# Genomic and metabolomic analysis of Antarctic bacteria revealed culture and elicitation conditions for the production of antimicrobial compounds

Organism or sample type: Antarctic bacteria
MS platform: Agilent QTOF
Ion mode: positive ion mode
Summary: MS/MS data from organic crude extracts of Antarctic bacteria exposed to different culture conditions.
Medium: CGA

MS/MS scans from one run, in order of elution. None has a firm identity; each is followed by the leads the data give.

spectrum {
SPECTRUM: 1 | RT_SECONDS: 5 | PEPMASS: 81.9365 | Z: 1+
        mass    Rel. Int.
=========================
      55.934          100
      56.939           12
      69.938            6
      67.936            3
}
Reads as inorganic or metal-containing ion. (p = 0.80)

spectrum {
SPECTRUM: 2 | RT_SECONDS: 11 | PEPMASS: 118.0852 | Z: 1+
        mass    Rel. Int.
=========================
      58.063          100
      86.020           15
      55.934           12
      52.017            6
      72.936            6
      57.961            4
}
Best ion formula, uncertain: C5H12NO2+. (p = 0.89).
Assigned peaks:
  58.063: C3H8N+ loss of C2H4O2
  52.017: C3H2N+ loss of C2H10O2

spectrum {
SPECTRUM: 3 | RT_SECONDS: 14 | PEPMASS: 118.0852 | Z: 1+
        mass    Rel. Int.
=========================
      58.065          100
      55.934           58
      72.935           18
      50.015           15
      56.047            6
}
Best ion formula, uncertain: C5H12NO2+. (p = 0.89).
Assigned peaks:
  58.065: C3H8N+ loss of C2H4O2

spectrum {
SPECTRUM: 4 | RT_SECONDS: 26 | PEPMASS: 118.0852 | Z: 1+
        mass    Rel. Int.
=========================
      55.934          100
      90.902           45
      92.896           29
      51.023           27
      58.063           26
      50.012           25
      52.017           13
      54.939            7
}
Reads as inorganic or metal-containing ion. (p = 0.80)

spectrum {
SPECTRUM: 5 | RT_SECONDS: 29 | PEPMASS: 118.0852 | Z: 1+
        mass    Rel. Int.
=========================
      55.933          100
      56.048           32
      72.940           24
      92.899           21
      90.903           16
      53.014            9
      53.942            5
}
Best ion formula, uncertain: C5H12NO2+. Some main peaks are unassigned, so the spectrum may be mixed.

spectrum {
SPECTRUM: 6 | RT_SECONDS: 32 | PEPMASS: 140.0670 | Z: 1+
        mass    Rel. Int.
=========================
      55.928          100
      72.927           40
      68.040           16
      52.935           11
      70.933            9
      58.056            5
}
The ion is C5H11NNaO2+. Another ion of the same compound would help confirm this. Some main peaks are unassigned, so the spectrum may be mixed.

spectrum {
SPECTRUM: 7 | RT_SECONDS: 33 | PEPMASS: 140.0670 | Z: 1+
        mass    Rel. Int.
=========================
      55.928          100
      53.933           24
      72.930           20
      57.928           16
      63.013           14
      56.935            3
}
Best ion formula, uncertain: C5H11NNaO2+. Another ion of the same compound would help confirm this. Some main peaks are unassigned, so the spectrum may be mixed.

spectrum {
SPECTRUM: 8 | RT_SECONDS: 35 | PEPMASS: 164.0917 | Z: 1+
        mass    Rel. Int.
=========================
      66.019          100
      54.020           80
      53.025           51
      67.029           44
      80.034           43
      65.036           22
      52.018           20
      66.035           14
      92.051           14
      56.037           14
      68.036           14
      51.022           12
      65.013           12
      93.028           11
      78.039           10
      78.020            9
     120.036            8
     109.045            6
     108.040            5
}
[M+H]+ of C7H9N5; best candidate, uncertain: 6-dimethylaminopurine, CN(C)c1ncnc2nc[nH]c12. (p = 0.68).
Assigned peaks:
  67.029: C3H3N2+ loss of C4H7N3
  66.035: C4H4N+ loss of C3H6N4
  65.013: C3HN2+ loss of C4H9N3
  52.018: C3H2N+
  51.022: C4H3+
Structure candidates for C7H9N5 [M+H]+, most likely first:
  68% 6-dimethylaminopurine, CN(C)c1ncnc2nc[nH]c12
  4% N,N-dimethylpurin-4-amine, CN(C)C12N=CN=CC1=NC=N2
  28% none of these
